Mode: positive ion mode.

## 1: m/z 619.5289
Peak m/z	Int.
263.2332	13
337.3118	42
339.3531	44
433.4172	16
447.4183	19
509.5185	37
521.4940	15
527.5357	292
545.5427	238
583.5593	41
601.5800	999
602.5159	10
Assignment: Best ion formula, uncertain: C39H71O5+. This scan alone may not settle the call. Some main peaks are unassigned, so the spectrum may be mixed. RT 22.6 min.

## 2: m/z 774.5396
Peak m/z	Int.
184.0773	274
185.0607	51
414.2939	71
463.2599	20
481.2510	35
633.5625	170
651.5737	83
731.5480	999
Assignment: Best ion formula, uncertain: C43H78NNaO7P+. This scan alone may not settle the call. Some main peaks are unassigned, so the spectrum may be mixed. RT 21.9 min.

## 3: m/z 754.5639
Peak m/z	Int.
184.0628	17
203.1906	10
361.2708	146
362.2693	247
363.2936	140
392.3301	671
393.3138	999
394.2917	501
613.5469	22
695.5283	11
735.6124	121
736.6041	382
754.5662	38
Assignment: Best ion formula, uncertain: C43H79NO7P+. What was isolated is the M+2 isotope of that ion. Confidence 0.71. RT 21.9 min.

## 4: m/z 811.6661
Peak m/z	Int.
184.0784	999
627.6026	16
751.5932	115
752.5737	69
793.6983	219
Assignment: Best ion formula, uncertain: C47H92N2O6P+. Some main peaks are unassigned, so the spectrum may be mixed. RT 22.2 min.

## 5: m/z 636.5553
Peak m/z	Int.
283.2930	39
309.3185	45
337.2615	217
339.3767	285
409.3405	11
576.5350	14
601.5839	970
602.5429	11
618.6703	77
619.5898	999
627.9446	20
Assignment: Best ion formula, uncertain: C39H74NO5+. This scan alone may not settle the call. Some main peaks are unassigned, so the spectrum may be mixed. RT 22.7 min.

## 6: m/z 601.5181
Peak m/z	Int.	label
91.0537	17	C7H7+
93.0695	45	C7H9+
95.0853	214	C7H11+
97.1009	70	C7H13+
105.0697	16	C8H9+
107.0853	50	C8H11+
109.1010	162	C8H13+
111.0802	15	C7H11O+
111.1167	35	C8H15+
119.0853	21	C9H11+
121.1011	118	C9H13+
123.1167	104	C9H15+
133.1012	33	C10H13+
135.1168	99	C10H15+
137.1325	59	C10H17+
139.1118	15	C9H15O+
147.1168	35	C11H15+
149.1325	73	C11H17+
151.1481	38	C11H19+
153.1273	15	C10H17O+
161.1324	36	C12H17+
163.1481	44	C12H19+
165.1637	24	C12H21+
175.1482	33	C13H19+
177.1635	17	C13H21+
189.1637	19	C14H21+
245.2262	42	C18H29+
247.2419	43	C18H31+
263.2368	136	C18H31O+
265.2526	72	C18H33O+
339.2893	23	C21H39O3+
509.4710	20	C36H61O+
527.4824	92	C36H63O2+
545.4926	140	C36H65O3+
583.5087	15	C39H67O3+
601.5184	999	C39H69O4+ (precursor)
Assignment: Best ion formula, uncertain: C39H69O4+. Confidence 0.85. RT 22.5 min.

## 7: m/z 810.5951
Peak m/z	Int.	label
95.0853	16
109.1011	11
124.9999	21
146.9819	999	C2H5NaO4P+
147.9852	11
184.0734	708
185.0773	11
265.2529	24
267.2682	11
467.2537	53	C23H41NaO6P+
469.2698	19
504.3456	11
506.3611	11
605.5508	457	C39H73O4+
606.5548	127
627.5318	707
628.5366	200
751.5242	236	C41H77NaO8P+
752.5305	69
810.5998	94	C44H86NNaO8P+ (precursor)
Assignment: Best ion formula, uncertain: C44H86NNaO8P+. This scan alone may not settle the call. Confidence 0.89. RT 22.0 min.

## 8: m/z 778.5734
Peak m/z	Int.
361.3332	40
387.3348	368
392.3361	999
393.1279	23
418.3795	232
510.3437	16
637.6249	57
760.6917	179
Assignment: Best ion formula, uncertain: C45H81NO7P+. This scan alone may not settle the call. RT 22.0 min.

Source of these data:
Mass spectrometer: LTQ Velos ETD
Run type: pooled QC
Method: LC-MS/MS lipidomics positive mode
Data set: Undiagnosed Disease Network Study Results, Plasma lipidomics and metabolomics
